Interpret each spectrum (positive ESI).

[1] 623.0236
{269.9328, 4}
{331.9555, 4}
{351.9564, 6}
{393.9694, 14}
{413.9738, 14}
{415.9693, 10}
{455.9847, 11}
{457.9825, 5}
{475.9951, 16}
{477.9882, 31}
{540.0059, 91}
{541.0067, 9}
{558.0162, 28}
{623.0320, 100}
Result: Reads as inorganic or metal-containing ion. Confidence 0.80. Retention 130 s.

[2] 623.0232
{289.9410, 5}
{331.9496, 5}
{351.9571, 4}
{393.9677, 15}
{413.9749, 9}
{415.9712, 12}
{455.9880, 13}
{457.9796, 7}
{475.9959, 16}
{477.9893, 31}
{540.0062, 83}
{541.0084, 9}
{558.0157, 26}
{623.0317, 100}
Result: Reads as inorganic or metal-containing ion. Confidence 0.80. Retention 99 s.

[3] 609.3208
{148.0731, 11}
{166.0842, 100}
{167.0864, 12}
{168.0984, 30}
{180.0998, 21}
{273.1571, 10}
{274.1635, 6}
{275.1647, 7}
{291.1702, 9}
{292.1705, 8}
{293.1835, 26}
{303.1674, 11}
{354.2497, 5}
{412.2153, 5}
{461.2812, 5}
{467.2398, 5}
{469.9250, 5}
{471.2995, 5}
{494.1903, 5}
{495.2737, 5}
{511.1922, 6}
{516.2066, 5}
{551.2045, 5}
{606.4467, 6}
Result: Best ion formula, uncertain: C33H43N4O7+. The selected precursor is its M+2 isotope peak. Confidence 0.73. Retention 300 s.

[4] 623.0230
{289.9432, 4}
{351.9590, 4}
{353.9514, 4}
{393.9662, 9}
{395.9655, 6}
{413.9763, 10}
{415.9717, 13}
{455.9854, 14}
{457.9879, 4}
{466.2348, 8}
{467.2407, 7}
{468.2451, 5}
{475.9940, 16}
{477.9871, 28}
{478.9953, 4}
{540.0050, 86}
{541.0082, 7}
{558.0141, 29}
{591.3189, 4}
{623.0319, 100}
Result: Reads as inorganic or metal-containing ion. Confidence 0.80. Retention 258 s.

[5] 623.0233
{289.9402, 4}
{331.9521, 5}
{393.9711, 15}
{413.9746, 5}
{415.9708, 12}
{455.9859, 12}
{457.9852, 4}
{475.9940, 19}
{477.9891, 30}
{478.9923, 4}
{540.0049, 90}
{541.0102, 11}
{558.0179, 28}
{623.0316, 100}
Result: Reads as inorganic or metal-containing ion. Confidence 0.80. Retention 162 s.

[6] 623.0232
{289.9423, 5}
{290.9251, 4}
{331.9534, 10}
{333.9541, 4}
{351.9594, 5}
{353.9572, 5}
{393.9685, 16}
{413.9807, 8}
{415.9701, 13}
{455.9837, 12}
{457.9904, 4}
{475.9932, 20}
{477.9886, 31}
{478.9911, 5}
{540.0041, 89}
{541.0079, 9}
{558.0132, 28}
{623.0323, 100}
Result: Reads as inorganic or metal-containing ion. Confidence 0.80. Retention 227 s.

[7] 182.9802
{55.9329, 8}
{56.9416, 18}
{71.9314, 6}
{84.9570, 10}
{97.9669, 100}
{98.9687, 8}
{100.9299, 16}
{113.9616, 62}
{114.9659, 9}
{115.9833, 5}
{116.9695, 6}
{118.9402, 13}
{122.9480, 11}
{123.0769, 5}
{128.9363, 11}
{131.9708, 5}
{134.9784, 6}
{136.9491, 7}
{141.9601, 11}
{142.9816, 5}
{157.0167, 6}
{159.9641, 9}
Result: Reads as inorganic or metal-containing ion. Confidence 0.80. Retention 98 s.

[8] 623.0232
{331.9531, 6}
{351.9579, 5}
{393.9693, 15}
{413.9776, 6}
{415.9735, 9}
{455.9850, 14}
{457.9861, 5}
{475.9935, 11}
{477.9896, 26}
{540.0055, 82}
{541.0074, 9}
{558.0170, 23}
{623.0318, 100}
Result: Reads as inorganic or metal-containing ion. Confidence 0.80. Retention 34 s.

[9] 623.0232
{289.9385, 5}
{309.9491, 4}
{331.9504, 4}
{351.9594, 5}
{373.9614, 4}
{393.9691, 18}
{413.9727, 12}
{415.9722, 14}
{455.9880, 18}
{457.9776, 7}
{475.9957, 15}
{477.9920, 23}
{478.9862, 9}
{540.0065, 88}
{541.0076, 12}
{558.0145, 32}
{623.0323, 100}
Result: Reads as inorganic or metal-containing ion. Confidence 0.80. Retention 381 s.

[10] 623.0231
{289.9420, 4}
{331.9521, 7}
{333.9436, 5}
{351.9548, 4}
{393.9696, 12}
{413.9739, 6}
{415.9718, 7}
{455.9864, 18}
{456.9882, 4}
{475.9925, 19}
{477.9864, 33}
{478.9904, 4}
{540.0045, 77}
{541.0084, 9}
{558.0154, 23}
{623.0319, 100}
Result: Reads as inorganic or metal-containing ion. Confidence 0.80. Retention 320 s.

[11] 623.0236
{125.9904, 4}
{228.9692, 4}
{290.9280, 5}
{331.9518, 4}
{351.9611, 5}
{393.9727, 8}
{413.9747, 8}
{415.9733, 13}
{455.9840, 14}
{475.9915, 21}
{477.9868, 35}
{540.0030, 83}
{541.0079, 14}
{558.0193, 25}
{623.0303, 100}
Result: Reads as inorganic or metal-containing ion. Confidence 0.80. Retention 351 s.

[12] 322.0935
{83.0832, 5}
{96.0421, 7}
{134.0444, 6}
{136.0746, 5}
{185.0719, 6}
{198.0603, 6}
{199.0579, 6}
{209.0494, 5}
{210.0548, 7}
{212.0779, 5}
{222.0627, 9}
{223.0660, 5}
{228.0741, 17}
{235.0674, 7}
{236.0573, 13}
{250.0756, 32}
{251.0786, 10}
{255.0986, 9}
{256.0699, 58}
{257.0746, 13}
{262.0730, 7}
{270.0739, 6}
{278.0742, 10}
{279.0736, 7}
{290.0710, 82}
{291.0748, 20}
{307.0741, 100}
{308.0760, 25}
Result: Reads as metal adduct ion. Confidence 0.52. Retention 259 s.

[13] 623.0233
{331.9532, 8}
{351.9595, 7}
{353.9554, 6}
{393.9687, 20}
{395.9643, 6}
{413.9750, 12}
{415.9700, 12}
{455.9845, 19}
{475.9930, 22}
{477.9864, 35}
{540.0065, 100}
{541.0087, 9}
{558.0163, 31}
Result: Reads as inorganic or metal-containing ion. Confidence 0.80. Retention 69 s.

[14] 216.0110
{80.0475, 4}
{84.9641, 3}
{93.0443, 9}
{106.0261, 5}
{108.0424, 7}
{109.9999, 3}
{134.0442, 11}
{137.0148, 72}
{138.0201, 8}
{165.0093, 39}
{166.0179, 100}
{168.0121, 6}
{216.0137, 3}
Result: Reads as calcium adduct ion (CaC10H8O3+). Confidence 0.75. Retention 252 s.

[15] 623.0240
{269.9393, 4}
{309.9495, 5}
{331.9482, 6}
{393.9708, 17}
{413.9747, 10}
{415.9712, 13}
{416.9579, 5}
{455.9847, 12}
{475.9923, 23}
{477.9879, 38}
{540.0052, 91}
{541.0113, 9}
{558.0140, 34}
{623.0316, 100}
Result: Reads as inorganic or metal-containing ion. Confidence 0.80. Retention 289 s.

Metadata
Source: Homo sapiens
Instrument: maXis
Clinical group: ulcerative colitis
Material: feces
Data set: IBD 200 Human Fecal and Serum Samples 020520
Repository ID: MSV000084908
